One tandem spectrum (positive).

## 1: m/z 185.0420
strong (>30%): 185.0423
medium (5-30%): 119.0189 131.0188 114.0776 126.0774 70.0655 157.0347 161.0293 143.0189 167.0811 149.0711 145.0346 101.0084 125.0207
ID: Ion formula C4H5N6O3+; adduct and structure open. May be an in-source fragment. Retention time: 17 s.

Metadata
Organism: Homo sapiens
Acquired on: Q Exactive
Extract: 80% methanol
Material: saliva
Time: 19:00 h
Data set: SEED - Saliva Dataset
